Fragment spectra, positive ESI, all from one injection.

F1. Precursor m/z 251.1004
81.0710 ... 15 | 84.0454 ... 16 = C4H6NO+ | 84.0821 ... 49 | 85.0659 ... 15 | 86.0978 ... 45 | 87.0452 ... 17 | 88.0406 ... 16 | 89.0609 ... 35 | 95.0503 ... 35 | 96.0449 ... 105 = C5H6NO+ | 97.0656 ... 14 = C6H9O+ | 99.0451 ... 18 = C5H7O2+ | 103.0395 ... 73 = C4H7O3+ | 107.0869 ... 18 | 110.0716 ... 96 | 114.0563 ... 16 | 120.0811 ... 117 = C8H10N+ | 123.0817 ... 14 | 125.0974 ... 36 | 125.9939 ... 16 | 126.0011 ... 72 | 127.0093 ... 14 | 136.0751 ... 57 = C8H10NO+ | 137.0784 ... 46 | 138.0547 ... 21 = C7H8NO2+ | 141.9959 ... 98 | 152.0318 ... 147 = C5H7NNaO3+ (C5H9NO lost) | 154.0849 ... 19 = C6H13NNaO2+ (C4H3NO2 lost) | 156.0781 ... 17 = C9H11NNa+ (CH5NO4 lost) | 166.0865 ... 155 = C9H12NO2+ (CH4NNaO2 lost) | 183.0147 ... 20 | 191.0703 ... 38 | 205.0413 ... 38 | 207.1147 ... 20 | 235.1220 ... 22 | 251.1007 ... 1000 = C10H16N2NaO4+ (precursor)
Best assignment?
[M+Na]+ of C10H16N2O4; a weak lead is Pyroglutamylvaline, CC(C)C(NC(=O)C1CCC(=O)N1)C(=O)O or something close to it. This ion alone may not settle the call. RT = 1.1 min

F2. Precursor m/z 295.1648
84.0450 ... 27 | 84.0813 ... 29 | 86.0970 ... 1000 = C5H12N+ | 87.1011 ... 61 | 120.0809 ... 67 = C8H10N+ | 136.0775 ... 36 | 164.0953 ... 66 | 165.0545 ... 30 | 166.0884 ... 33 | 177.0886 ... 436 | 182.0812 ... 86 = C9H12NO3+ | 183.1023 ... 22 | 235.1055 ... 24 | 237.1208 ... 91 | 295.1689 ... 39 = C15H23N2O4+ (precursor)
What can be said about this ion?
[M+H]+ of C15H22N2O4; a weak lead is H-Leu-Tyr-OH, CC(C)CC(N)C(=O)NC(Cc1ccc(O)cc1)C(=O)O or something close to it. RT = 1.1 min.
Candidates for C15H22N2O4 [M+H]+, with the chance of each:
- H-Leu-Tyr-OH, CC(C)CC(N)C(=O)NC(Cc1ccc(O)cc1)C(=O)O (0.53)
- Ile-Tyr, CCC(C)C(N)C(=O)NC(Cc1ccc(O)cc1)C(=O)O (0.11)
- not listed (0.36)

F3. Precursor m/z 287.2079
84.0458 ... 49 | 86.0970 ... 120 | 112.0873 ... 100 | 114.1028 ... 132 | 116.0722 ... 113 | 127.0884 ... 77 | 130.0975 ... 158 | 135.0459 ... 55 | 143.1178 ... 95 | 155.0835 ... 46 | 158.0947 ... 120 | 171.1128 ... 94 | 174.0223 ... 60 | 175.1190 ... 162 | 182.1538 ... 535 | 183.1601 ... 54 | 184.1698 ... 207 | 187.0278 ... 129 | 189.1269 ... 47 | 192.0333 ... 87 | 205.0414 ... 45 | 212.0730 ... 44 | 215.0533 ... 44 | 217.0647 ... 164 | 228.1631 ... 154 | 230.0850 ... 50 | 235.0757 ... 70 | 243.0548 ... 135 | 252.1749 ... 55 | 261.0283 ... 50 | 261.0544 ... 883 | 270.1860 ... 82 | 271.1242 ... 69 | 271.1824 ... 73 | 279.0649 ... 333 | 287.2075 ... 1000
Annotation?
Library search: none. No confident formula. By mass alone: 171.1128 C8H15N2O2+, 143.1178 C7H15N2O+, 130.0975 C5H12N3O+, 114.1028 C5H12N3+, 86.0970 C5H12N+. RT = 1.1 min

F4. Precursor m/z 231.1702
86.0970 ... 866 = C5H12N+ | 87.1002 ... 106 | 97.0653 ... 35 | 112.0219 ... 53 | 116.0709 ... 115 = C5H10NO2+ | 117.0743 ... 90 | 118.0864 ... 24 | 120.0117 ... 24 | 132.1019 ... 1000 = C6H14NO2+ (C5H9NO lost) | 133.1055 ... 80 | 141.9783 ... 25 | 143.9935 ... 92 | 184.1161 ... 22 | 185.1647 ... 225 = C10H21N2O+ (CH2O2 lost) | 186.1681 ... 33 | 213.1586 ... 30 | 231.1703 ... 899 = C11H23N2O3+ (precursor)
Annotation?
[M+H]+ of C11H22N2O3; a weak lead is ValylIsoleucine, CCC(C)C(NC(=O)C(N)C(C)C)C(=O)O or something close to it. RT = 1.1 min.
Candidates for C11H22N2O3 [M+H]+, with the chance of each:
- Valylleucine, CC(C)CC(NC(=O)C(N)C(C)C)C(=O)O (0.07)
- ValylIsoleucine, CCC(C)C(NC(=O)C(N)C(C)C)C(=O)O (0.07)
- Leucylvaline, CC(C)CC(N)C(=O)NC(C(=O)O)C(C)C (0.05)
- CCCCNCC(=O)NC(C(=O)O)C(C)C (0.03)
- 2-(5-aminopentanoylamino)-4-methylpentanoic acid, CC(C)CC(NC(=O)CCCCN)C(=O)O (0.03)
- not listed (0.75)

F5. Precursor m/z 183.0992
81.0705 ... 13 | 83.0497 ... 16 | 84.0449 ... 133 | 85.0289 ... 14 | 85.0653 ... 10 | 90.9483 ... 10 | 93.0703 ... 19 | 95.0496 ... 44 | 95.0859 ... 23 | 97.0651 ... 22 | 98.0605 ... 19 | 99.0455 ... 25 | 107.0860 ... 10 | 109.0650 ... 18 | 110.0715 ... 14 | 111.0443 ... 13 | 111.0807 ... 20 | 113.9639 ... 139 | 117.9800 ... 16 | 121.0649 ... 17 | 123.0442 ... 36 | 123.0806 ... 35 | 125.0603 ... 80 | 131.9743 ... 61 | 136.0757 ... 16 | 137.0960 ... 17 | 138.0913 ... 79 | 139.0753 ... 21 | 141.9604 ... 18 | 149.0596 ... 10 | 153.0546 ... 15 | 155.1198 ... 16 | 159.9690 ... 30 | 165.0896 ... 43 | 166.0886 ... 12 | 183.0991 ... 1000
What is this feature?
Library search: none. No confident formula. Mass differences fit H2O to 165.0896. By mass alone: 138.0913 C8H12NO+, 136.0757 C8H10NO+, 125.0603 C7H9O2+, 123.0442 C7H7O2+, 111.0807 C7H11O+, 111.0443 C6H7O2+, 110.0715 C5H8N3+, 109.0650 C7H9O+, 85.0653 C5H9O+. RT = 1.0 min

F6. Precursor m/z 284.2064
84.0457 ... 22 | 84.0822 ... 39 | 86.0970 ... 91 | 89.0602 ... 572 = C4H9O2+ | 90.0643 ... 31 | 110.0718 ... 140 | 114.0930 ... 21 | 115.0882 ... 36 | 116.0708 ... 167 | 118.0873 ... 21 | 127.0867 ... 291 | 129.1037 ... 20 | 133.0860 ... 536 = C6H13O3+ | 134.0899 ... 22 | 151.0984 ... 44 | 155.0835 ... 178 | 156.0768 ... 197 | 173.0925 ... 96 | 177.1119 ... 85 | 195.1250 ... 34 | 229.1550 ... 65 | 239.1260 ... 57 | 239.1487 ... 1000 = C10H23O6+ (C2H7N lost) | 240.1522 ... 120 | 257.0816 ... 77 | 261.0578 ... 32
Best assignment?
C12H30NO6+; most likely C12H26O6 as [M+NH4]+. No structure assigned. A better scan would help confirm this. RT = 1.1 min.
Candidates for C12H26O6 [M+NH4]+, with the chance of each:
- 3,6,9,12,15-Pentaoxaheptadecan-1-ol, CCOCCOCCOCCOCCOCCO (0.49)
- not listed (0.51)

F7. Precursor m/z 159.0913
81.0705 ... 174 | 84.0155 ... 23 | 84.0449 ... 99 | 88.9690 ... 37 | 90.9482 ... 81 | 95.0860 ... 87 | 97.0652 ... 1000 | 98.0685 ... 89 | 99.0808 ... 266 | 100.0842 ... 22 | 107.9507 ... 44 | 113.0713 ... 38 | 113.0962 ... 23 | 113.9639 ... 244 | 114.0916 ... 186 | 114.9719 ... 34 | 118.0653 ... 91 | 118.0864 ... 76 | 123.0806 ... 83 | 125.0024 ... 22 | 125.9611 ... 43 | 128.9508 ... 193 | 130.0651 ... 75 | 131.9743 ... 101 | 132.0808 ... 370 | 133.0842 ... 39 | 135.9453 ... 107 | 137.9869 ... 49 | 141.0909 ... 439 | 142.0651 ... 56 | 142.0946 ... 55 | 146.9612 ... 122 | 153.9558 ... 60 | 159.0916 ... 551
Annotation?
Ion formula probably C10H11N2+. A better scan would help confirm this. Some main peaks are unassigned, so the spectrum may be mixed. RT = 1.2 min

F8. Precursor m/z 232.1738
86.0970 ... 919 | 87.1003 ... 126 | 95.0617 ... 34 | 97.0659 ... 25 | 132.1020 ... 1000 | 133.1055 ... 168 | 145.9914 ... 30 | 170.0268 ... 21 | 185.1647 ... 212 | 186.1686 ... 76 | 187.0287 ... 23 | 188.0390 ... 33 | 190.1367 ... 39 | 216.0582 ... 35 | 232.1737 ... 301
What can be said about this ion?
C11H23N2O3+; most likely C11H22N2O3 as [M+H]+. No structure assigned. The selected precursor is its M+1 isotope peak. RT = 1.1 min

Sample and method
Source: Homo sapiens
Acquired on: Q Exactive
Preparation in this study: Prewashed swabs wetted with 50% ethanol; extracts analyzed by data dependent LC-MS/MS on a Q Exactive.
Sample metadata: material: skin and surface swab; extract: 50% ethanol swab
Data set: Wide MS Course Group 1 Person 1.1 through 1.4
